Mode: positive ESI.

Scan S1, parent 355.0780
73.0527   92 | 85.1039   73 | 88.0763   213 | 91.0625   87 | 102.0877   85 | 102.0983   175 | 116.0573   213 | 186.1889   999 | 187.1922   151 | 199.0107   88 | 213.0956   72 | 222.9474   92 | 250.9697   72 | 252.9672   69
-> Reads as inorganic or metal-containing ion. This scan alone may not settle the call. (p = 0.73). RT 13.5 min.

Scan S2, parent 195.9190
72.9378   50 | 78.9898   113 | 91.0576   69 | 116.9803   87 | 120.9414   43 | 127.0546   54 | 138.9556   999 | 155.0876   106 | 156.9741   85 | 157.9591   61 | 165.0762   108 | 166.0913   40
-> Reads as inorganic or metal-containing ion. This scan alone may not settle the call. (p = 0.75). RT 3.8 min.

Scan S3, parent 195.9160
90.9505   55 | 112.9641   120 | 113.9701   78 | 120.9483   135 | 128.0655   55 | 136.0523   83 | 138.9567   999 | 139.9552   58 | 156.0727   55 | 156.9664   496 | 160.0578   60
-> Reads as inorganic or metal-containing ion. (p = 0.80). RT 0.3 min.

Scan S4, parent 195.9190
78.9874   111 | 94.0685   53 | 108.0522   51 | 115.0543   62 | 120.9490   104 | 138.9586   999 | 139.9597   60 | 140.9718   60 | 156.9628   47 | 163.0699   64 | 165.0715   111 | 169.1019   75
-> Reads as inorganic or metal-containing ion. (p = 0.80). RT 4.2 min.

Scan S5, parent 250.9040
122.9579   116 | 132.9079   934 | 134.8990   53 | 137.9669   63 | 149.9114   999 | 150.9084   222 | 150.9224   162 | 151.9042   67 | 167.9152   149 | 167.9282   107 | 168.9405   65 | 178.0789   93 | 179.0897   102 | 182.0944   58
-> Reads as inorganic or metal-containing ion. (p = 0.80). RT 0.6 min.

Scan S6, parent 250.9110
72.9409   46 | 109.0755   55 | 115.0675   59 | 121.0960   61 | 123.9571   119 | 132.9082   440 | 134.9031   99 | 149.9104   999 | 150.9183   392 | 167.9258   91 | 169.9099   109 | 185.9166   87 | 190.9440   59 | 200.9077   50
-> Reads as inorganic or metal-containing ion. (p = 0.80). RT 0.4 min.

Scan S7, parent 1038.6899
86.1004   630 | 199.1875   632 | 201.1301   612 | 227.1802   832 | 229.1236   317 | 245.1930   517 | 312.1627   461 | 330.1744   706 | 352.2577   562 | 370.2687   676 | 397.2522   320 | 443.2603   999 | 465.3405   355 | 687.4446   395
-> Tentatively Surfactin C, CC(C)CCCCCCCCCC1CC(O)=NC(CCC(=O)O)C(O)=NC(CC(C)C)C(O)=NC(CC(C)C)C(O)=NC(C(C)C)C(O)=NC(CC(=O)O)C(O)=NC(CC(C)C)C(O)=NC(CC(C)C)C(=O)O1 or a related isomer (C53H93N7O13, [M+H]+). What was isolated is the M+2 isotope of that ion. (p = 0.54). RT 9.5 min.

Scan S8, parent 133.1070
52.0317   61 | 65.0441   149 | 67.0591   84 | 74.0210   50 | 77.0437   413 | 77.1004   48 | 78.0499   241 | 79.0478   95 | 91.0572   965 = C4H11S+ | 92.0624   403 | 103.0580   999 = C5H11S+ | 104.0666   189 | 105.0758   91 | 115.0566   137
-> The ion is C7H17S+. This scan alone may not settle the call. (p = 0.93). RT 8.2 min.
Chance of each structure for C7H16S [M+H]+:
  1-ethyl-1-methylthiolane, CCS1(C)CCCC1 (0.19)
  1,1-dimethylthiane, CS1(C)CCCCC1 (0.03)
  none of these (0.78)

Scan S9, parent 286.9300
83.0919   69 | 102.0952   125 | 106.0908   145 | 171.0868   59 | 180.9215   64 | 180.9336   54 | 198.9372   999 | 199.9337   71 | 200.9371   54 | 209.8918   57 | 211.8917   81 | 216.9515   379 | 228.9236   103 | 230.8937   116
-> Reads as inorganic or metal-containing ion. (p = 0.80). RT 0.3 min.
